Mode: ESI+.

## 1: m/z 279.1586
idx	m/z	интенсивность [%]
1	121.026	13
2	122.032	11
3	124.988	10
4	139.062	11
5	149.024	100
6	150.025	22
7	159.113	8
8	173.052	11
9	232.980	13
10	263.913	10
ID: Likely formula C16H22O4 ([M+H]+, ion C16H23O4+). Confidence 0.87. RT = 157 s.
Peaks:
- 149.024: C8H5O3+
Chance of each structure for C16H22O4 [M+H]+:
- Dibutyl phthalate, CCCCOC(=O)c1ccccc1C(=O)OCCCC: 30%
- Diisobutyl phthalate, CC(C)COC(=O)c1ccccc1C(=O)OCC(C)C: 3%
- something else: 67%

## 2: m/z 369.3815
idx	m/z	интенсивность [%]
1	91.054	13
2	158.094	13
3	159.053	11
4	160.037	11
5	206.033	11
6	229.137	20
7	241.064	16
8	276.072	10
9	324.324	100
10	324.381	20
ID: Ion formula probably C23H49N2O+. This scan alone may not settle the call. Confidence 0.80. RT = 286 s.
Peaks:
- 324.324: C21H42NO+ (C2H7N lost)
- 91.054: C7H7+
Chance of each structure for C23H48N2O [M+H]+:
- Stearamidopropyl dimethylamine, CCCCCCCCCCCCCCCCCC(=O)NCCCN(C)C: 28%
- N-[3-(dimethylamino)propyl]-16-methylheptadecanamide, CC(C)CCCCCCCCCCCCCCC(=O)NCCCN(C)C: 15%
- N-[1-(dimethylamino)propan-2-yl]octadecanamide, CCCCCCCCCCCCCCCCCC(=O)NC(C)CN(C)C: 5%
- something else: 52%

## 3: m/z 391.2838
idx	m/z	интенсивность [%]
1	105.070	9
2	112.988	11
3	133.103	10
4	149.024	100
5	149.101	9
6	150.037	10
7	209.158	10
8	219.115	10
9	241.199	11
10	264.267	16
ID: [M+H]+ of C24H38O4; probably Dioctyl Phthalate, CCCCCCCCOC(=O)c1ccccc1C(=O)OCCCCCCCC or a near isomer. Confidence 0.76. RT = 507 s.
Peaks:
- 149.024: C8H5O3+
- 112.988: C4HO4+
- 105.070: C8H9+

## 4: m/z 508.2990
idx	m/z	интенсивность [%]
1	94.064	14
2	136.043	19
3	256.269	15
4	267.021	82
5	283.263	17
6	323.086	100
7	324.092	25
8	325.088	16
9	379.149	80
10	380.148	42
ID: Not annotated. RT = 536 s

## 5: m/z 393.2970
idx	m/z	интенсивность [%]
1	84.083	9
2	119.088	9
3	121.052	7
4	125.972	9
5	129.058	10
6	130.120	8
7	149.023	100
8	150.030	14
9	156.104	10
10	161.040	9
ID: Ion formula probably C22H42NaO4+. This scan alone may not settle the call. RT = 578 s

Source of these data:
Source given for the study: Homo sapiens
Instrument: maXis
Study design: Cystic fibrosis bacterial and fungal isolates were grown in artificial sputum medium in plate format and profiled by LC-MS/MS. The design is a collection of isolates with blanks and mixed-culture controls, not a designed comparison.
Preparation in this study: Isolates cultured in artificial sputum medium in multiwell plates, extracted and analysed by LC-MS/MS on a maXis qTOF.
Medium: artificial sputum medium
Material: culture
Project: CF Strains ASM Media
